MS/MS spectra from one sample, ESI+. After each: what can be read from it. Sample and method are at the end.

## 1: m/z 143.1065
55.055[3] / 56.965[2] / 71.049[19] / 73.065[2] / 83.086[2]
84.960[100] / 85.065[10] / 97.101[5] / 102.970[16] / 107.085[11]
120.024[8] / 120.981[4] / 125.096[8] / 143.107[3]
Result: The ion is C8H15O2+. Much of the strong signal is not assigned to this ion. Elutes at 0.8 min.

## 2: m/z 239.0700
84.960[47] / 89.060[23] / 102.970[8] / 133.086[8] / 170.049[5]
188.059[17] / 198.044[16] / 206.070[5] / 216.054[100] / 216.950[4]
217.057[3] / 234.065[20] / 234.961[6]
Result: Reads as calcium adduct ion (CaC9H15N2O3+). Estimated probability 0.63. Elutes at 1.0 min.

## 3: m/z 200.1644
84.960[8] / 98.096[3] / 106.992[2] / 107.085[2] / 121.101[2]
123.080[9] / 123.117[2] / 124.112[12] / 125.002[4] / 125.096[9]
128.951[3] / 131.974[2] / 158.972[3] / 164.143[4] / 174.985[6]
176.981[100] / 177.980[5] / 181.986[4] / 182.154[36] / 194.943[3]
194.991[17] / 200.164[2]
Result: Tentative composition C11H22NO2+. Elutes at 1.0 min.

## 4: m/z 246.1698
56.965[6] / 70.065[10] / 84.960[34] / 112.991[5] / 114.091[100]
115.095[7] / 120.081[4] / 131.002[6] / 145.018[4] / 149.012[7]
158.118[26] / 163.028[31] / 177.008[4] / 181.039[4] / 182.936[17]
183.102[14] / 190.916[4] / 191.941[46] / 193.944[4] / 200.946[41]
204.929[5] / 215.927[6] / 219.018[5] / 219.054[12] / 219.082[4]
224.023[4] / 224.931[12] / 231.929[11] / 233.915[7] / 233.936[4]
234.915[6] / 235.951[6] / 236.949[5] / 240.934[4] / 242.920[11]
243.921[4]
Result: The ion is C12H24NO4+. A better scan would help confirm this. Elutes at 1.1 min.

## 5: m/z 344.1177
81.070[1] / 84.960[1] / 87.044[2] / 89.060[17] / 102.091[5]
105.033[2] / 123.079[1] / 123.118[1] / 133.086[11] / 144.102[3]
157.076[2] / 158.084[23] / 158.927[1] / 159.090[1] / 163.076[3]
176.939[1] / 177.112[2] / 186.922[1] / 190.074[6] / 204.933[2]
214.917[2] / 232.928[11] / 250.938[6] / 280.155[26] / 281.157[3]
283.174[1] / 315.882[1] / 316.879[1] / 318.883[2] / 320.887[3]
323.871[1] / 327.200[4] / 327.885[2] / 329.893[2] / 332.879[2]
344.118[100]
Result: Low-mass fragments fit 157.076 C10H9N2+, 133.086 C6H13O3+, 102.091 C5H12NO+, 89.060 C4H9O2+, 87.044 C4H7O2+. Commonly read as 133.086 (polyethylene glycol unit), 89.060 (polyethylene glycol unit), though other structures fit. Elutes at 1.3 min.

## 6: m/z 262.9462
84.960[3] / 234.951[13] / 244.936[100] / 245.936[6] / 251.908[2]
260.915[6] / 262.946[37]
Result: Likely inorganic or metal-containing ion. Estimated probability 0.80. Elutes at 1.5 min.

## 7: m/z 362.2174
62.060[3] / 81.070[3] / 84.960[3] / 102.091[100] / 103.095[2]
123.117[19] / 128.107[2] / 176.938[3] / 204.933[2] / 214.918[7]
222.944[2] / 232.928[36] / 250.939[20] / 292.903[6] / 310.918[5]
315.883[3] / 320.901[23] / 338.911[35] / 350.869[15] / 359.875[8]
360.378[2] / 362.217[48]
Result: Tentative composition C17H32NO7+. The call may need more than this one scan. Elutes at 1.5 min.

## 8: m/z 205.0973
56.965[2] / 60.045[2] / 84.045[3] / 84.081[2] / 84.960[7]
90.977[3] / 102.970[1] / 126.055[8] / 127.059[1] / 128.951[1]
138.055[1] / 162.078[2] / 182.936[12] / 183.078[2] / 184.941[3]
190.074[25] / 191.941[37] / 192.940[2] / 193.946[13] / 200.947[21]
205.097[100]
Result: Tentative composition C11H13N2O2+. Elutes at 1.7 min.

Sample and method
Acquired on: Q Exactive
Study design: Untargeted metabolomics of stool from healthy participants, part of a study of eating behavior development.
Method: C18 RP-UHPLC, Q Exactive, positive mode
Run type: blank
Dataset: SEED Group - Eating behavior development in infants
Keywords: Metabolomics
Accession: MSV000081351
